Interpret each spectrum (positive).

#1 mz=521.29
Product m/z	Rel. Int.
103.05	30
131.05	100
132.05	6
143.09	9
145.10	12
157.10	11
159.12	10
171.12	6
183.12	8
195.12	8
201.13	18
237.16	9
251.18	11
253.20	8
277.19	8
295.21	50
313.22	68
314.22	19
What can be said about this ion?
Tentative composition C32H41O6+. Estimated probability 0.51. tR 219 s.

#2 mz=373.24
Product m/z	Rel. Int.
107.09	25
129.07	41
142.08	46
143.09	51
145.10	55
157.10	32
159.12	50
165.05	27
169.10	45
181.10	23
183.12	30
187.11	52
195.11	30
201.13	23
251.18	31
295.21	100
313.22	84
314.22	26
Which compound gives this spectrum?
C23H33O4+; most likely C23H32O4 as [M+H]+. No structure assigned. Estimated probability 0.84. tR 218 s.

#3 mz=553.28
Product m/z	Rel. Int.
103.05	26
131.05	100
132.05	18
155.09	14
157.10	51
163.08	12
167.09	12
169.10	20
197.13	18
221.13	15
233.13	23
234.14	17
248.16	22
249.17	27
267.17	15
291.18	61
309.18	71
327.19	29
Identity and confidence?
Tentative composition C32H41O8+. Estimated probability 0.58. tR 214 s.
Candidates for C32H40O8 [M+H]+, with the chance of each: CC(=O)OC1CCC2(C)C(=CCC3(O)C2CC(OC(=O)C=Cc2ccccc2)C2(C)C(O)(C(C)=O)CCC32O)C1: 0.18 | CC(=O)OC1C(OC(=O)C=Cc2ccccc2)C2C3(C)CCC(O)CC3=CCC2(O)C2(O)CCC(C(C)=O)C12C: 0.08 | CC(=O)OC(C)C1(O)CCC(=O)C1(C)C(CC1C(=O)CC=C2CC(O)CCC21C)OC(=O)C=Cc1ccccc1: 0.07 | something else: 0.67

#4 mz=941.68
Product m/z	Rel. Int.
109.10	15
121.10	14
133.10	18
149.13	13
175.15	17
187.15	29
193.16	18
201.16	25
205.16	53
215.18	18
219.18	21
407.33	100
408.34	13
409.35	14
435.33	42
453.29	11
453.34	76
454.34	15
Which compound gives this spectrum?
Tentatively Zizyberanalic acid, C=C(C)C1CCC2(C(=O)O)CCC3(C)C(CCC4C5(C)C(C=O)C(O)C(C)(C)C5CCC43C)C12 or a related isomer (C30H46O4, [2M+H]+). Another ion of the same compound would help confirm this. Estimated probability 0.51. tR 243 s.

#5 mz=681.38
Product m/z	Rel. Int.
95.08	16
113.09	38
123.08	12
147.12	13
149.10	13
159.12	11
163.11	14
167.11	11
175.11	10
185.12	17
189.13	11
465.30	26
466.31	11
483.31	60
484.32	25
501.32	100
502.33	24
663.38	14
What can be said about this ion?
Tentatively CC(C)(O)CCC(=O)C(C)(O)C1C(O)CC2(C)C3CC=C4C(CC(OC5OC(CO)C(O)C(O)C5O)C(=O)C4(C)C)C3(C)C(=O)CC12C or a related isomer (C36H56O12, [M+H]+). Likely class: Steroids and steroid derivatives. Estimated probability 0.50. tR 163 s.

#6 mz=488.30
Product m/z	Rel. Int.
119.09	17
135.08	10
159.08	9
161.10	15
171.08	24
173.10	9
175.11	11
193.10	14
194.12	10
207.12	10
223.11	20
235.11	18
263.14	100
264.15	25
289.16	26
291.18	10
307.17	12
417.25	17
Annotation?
Tentative composition C28H42NO6+. Likely class: Steroids and steroid derivatives. Estimated probability 0.62. tR 196 s.
Candidates for C28H38O6 [M+NH4]+, with the chance of each: Withanone, CC1=C(C)C(=O)OC(C(C)C2(O)CCC3C4C5OC5C5(O)CC=CC(=O)C5(C)C4CCC32C)C1: 0.21 | jaborosalactone L, CC1=C(C)C(=O)OC(C(C)C2(O)CCC3C4CC5OC56CC=CC(=O)C6(CO)C4CCC32C)C1: 0.05 | something else: 0.74

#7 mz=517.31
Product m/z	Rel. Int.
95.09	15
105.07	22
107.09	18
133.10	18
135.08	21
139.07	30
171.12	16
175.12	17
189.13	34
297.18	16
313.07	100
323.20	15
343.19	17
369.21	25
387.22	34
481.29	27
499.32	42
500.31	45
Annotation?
Tentative composition C30H45O7+. Estimated probability 0.61. tR 167 s.

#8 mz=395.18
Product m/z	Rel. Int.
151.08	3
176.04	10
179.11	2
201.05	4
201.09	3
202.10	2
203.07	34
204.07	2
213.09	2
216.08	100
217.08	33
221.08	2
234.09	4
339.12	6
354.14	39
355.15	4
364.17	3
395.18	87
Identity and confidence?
[M+Na]+ of C22H28O5; best candidate, uncertain: C=CCc1cc(OC)c(OC(C)Cc2ccc(OC)c(OC)c2)c(OC)c1. Estimated probability 0.55. tR 220 s.
Candidates for C22H28O5 [M+Na]+, with the chance of each: C=CCc1cc(OC)c(OC(C)Cc2ccc(OC)c(OC)c2)c(OC)c1: 0.55 | something else: 0.45

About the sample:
Instrument: Maxis II HD Bruker q-TOF
Run type: standard
Data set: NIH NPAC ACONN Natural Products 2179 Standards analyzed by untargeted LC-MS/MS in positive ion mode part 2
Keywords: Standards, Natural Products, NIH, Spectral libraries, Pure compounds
